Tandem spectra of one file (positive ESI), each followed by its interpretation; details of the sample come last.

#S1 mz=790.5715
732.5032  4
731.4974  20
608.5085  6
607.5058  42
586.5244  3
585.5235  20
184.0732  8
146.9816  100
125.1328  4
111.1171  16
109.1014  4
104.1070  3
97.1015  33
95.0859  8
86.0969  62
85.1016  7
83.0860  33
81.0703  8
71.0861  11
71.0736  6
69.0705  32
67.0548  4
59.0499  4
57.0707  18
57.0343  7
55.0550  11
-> Best ion formula, uncertain: C44H82NNaO7P+. Eluted at 67.8 min.
Peak assignments: 55.0550 C4H7+; 57.0343 C3H5O+; 57.0707 C4H9+; 59.0499 C3H7O+; 69.0705 C5H9+; 71.0861 C5H11+; 81.0703 C6H9+; 83.0860 C6H11+; 85.1016 C6H13+; 86.0969 C5H12N+; 95.0859 C7H11+; 97.1015 C7H13+; 109.1014 C8H13+; 111.1171 C8H15+; 125.1328 C9H17+; 146.9816 C2H5NaO4P+

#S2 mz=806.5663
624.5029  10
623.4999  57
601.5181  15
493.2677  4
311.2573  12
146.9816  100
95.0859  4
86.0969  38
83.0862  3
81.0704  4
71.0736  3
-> Ion C44H82NNaO8P+, likely [M+Na]+ of C44H82NO8P; structure open. Likely class: Glycerophospholipids. Eluted at 67.7 min.
Peak assignments: 86.0969 C5H12N+; 95.0859 C7H11+; 146.9816 C2H5NaO4P+; 311.2573 C17H36NaO3+; 601.5181 C37H70NaO4+

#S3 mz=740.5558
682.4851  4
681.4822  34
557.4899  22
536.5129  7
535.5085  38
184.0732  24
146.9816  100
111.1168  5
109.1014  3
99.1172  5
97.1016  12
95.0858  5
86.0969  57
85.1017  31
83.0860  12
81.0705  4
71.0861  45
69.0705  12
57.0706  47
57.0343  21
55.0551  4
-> Likely the lipid PC O-32:1 (C40H80NO7P, [M+Na]+). Eluted at 67.8 min.
Peak assignments: 55.0551 C4H7+; 57.0343 C3H5O+; 57.0706 C4H9+; 69.0705 C5H9+; 71.0861 C5H11+; 83.0860 C6H11+; 85.1017 C6H13+; 86.0969 C5H12N+; 95.0858 C7H11+; 97.1016 C7H13+; 99.1172 C7H15+; 111.1168 C8H15+; 146.9816 C2H5NaO4P+; 557.4899 C35H66NaO3+ (C5H14NO4P lost); 681.4822 C37H71NaO7P+ (C3H9N lost)

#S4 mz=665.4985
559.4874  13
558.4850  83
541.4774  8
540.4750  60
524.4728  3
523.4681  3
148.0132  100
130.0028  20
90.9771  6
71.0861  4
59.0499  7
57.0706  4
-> Ion C36H71N2NaO5P+, likely [M+Na]+ of C36H71N2O5P; structure open. Another ion of the same compound would help confirm this. Eluted at 67.7 min.
Peak assignments: 57.0706 C4H9+; 59.0499 C3H7O+; 148.0132 C2H8NNaO3P+; 540.4750 C34H63NNaO2+ (C2H8NO3P lost)

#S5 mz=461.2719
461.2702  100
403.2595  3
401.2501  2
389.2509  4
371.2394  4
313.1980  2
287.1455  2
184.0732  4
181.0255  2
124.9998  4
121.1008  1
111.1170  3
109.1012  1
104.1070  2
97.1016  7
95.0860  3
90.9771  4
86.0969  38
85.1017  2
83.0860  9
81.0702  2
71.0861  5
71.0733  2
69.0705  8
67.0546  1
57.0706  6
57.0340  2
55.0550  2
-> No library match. Formula: undetermined. Low-mass fragments fit 111.1170 C8H15+, 97.1016 C7H13+, 95.0860 C7H11+, 86.0969 C5H12N+, 85.1017 C6H13+, 83.0860 C6H11+, 81.0702 C6H9+, 71.0861 C5H11+, 69.0705 C5H9+, 57.0706 C4H9+. Eluted at 67.7 min.

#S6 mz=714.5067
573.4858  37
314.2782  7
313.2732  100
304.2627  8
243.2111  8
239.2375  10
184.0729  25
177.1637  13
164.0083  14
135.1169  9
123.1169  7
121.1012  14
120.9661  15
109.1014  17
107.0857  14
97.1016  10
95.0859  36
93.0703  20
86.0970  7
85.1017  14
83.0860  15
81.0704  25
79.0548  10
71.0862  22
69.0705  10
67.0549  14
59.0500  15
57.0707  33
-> Ion formula C39H73NO8P+; adduct and structure open. Likely class: Glycerophospholipids. Eluted at 67.7 min.
Peak assignments: 57.0707 C4H9+; 59.0500 C3H7O+; 67.0549 C5H7+; 69.0705 C5H9+; 71.0862 C5H11+; 79.0548 C6H7+; 81.0704 C6H9+; 83.0860 C6H11+; 85.1017 C6H13+; 86.0970 C5H12N+; 93.0703 C7H9+; 95.0859 C7H11+; 97.1016 C7H13+; 107.0857 C8H11+; 109.1014 C8H13+; 121.1012 C9H13+; 123.1169 C9H15+; 135.1169 C10H15+; 177.1637 C13H21+; 184.0729 C5H15NO4P+; 239.2375 C16H31O+; 243.2111 C18H27+

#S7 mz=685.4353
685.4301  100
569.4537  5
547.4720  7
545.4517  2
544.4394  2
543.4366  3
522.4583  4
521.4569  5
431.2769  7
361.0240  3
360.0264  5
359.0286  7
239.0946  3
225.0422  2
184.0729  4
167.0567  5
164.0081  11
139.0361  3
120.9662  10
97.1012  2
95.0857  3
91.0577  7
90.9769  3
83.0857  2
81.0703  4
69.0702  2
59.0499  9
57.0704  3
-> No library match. Formula: undetermined. Low-mass fragments fit 167.0567 C6H7N4O2+, 97.1012 C7H13+, 95.0857 C7H11+, 83.0857 C6H11+, 81.0703 C6H9+, 69.0702 C5H9+, 59.0499 C3H7O+, 57.0704 C4H9+. Eluted at 67.7 min.

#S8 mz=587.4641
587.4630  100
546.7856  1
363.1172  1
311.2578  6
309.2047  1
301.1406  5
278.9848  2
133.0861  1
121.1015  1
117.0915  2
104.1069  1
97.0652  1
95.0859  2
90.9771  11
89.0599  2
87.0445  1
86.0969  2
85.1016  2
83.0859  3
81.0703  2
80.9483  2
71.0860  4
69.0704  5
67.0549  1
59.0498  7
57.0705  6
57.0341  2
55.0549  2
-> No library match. Formula: undetermined. Low-mass fragments fit 133.0861 C6H13O3+, 121.1015 C9H13+, 117.0915 C6H13O2+, 104.1069 C5H14NO+, 97.0652 C6H9O+, 95.0859 C7H11+, 89.0599 C4H9O2+, 87.0445 C4H7O2+, 86.0969 C5H12N+, 85.1016 C6H13+, 83.0859 C6H11+, 81.0703 C6H9+, 71.0860 C5H11+, 69.0704 C5H9+, 67.0549 C5H7+, 59.0498 C3H7O+, 57.0705 C4H9+, 57.0341 C3H5O+, 55.0549 C4H7+. Eluted at 67.7 min.

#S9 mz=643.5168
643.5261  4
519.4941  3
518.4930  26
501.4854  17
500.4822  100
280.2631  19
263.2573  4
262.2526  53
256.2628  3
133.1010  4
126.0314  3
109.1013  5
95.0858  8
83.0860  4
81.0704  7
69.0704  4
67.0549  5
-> [M+H]+ of C36H71N2O5P; a weak lead is CCCCCCCCCC=CCCC=CC(O)C(COP(=O)(O)CCN)NC(=O)CCCCCCCCCCCCCCC or something close to it. Likely class: Sphingolipids. Eluted at 67.7 min.
Peak assignments: 67.0549 C5H7+; 69.0704 C5H9+; 81.0704 C6H9+; 95.0858 C7H11+; 109.1013 C8H13+; 500.4822 C34H62NO+ (C2H10NO4P lost); 518.4930 C34H64NO2+ (C2H8NO3P lost); 643.5261 precursor
Structure candidates for C36H71N2O5P [M+H]+, most likely first: CCCCCCCCCC=CCCC=CC(O)C(COP(=O)(O)CCN)NC(=O)CCCCCCCCCCCCCCC 0.28; other 0.72

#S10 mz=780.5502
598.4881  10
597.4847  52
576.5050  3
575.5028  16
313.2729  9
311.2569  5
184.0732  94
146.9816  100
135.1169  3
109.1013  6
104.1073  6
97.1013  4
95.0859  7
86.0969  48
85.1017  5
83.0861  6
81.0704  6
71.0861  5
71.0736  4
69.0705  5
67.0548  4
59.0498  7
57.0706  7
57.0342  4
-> Best ion formula, uncertain: C44H79NO8P+. Likely class: Glycerophospholipids. Eluted at 67.7 min.
Peak assignments: 57.0706 C4H9+; 59.0498 C3H7O+; 69.0705 C5H9+; 71.0861 C5H11+; 81.0704 C6H9+; 83.0861 C6H11+; 85.1017 C6H13+; 86.0969 C5H12N+; 95.0859 C7H11+; 97.1013 C7H13+; 104.1073 C5H14NO+; 109.1013 C8H13+; 184.0732 C5H15NO4P+; 575.5028 C37H67O4+; 597.4847 C32H70O7P+ (C12H9NO lost)

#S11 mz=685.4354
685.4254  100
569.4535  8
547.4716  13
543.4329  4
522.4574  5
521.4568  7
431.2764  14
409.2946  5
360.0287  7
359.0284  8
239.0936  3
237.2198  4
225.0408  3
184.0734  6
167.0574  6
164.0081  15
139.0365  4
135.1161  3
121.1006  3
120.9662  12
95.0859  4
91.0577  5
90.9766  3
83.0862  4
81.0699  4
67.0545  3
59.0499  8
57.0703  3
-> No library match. Formula: undetermined. Low-mass fragments fit 95.0859 C7H11+, 83.0862 C6H11+, 81.0699 C6H9+, 67.0545 C5H7+, 59.0499 C3H7O+, 57.0703 C4H9+. Eluted at 67.6 min.

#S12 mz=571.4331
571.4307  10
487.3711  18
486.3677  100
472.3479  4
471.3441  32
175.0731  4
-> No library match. Tentative formulas, best first: C34H60NaO5+ 0.09. Eluted at 67.7 min.

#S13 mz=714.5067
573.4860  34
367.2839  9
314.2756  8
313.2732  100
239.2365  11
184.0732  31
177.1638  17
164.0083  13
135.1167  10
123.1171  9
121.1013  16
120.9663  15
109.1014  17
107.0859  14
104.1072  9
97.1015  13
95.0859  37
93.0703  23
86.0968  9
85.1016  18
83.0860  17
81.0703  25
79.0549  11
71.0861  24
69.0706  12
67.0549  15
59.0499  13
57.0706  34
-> Ion formula C39H73NO8P+; adduct and structure open. Eluted at 67.6 min.
Peak assignments: 57.0706 C4H9+; 59.0499 C3H7O+; 67.0549 C5H7+; 69.0706 C5H9+; 71.0861 C5H11+; 79.0549 C6H7+; 81.0703 C6H9+; 83.0860 C6H11+; 85.1016 C6H13+; 86.0968 C5H12N+; 93.0703 C7H9+; 95.0859 C7H11+; 97.1015 C7H13+; 104.1072 C5H14NO+; 107.0859 C8H11+; 109.1014 C8H13+; 121.1013 C9H13+; 123.1171 C9H15+; 135.1167 C10H15+; 177.1638 C13H21+; 184.0732 C5H15NO4P+; 367.2839 C22H39O4+

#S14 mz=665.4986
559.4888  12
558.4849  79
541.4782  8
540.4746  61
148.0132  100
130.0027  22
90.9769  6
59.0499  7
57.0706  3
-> Ion C36H71N2NaO5P+, likely [M+Na]+ of C36H71N2O5P; structure open. Another ion of the same compound would help confirm this. Eluted at 67.8 min.
Peak assignments: 59.0499 C3H7O+; 148.0132 C2H8NNaO3P+; 540.4746 C34H63NNaO2+ (C2H8NO3P lost)

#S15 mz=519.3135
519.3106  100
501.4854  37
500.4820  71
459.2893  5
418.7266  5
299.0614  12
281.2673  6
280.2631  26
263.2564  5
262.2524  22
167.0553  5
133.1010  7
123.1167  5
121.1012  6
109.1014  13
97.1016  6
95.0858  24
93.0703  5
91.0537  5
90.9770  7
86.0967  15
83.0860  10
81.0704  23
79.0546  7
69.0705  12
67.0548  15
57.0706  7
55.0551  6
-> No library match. Formula: undetermined. Low-mass fragments fit 133.1010 C10H13+, 123.1167 C9H15+, 121.1012 C9H13+, 109.1014 C8H13+, 97.1016 C7H13+, 95.0858 C7H11+, 93.0703 C7H9+, 86.0967 C5H12N+, 83.0860 C6H11+, 81.0704 C6H9+, 79.0546 C6H7+, 69.0705 C5H9+, 67.0548 C5H7+, 57.0706 C4H9+. Eluted at 67.7 min.

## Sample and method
Species: Bathymodiolus azoricus
Acquired on: Q Exactive
Preparation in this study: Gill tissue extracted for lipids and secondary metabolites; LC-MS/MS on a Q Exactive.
Material: gill tissue
Dataset: Bathymodiolus comp
Tags: metabolomics
Accession: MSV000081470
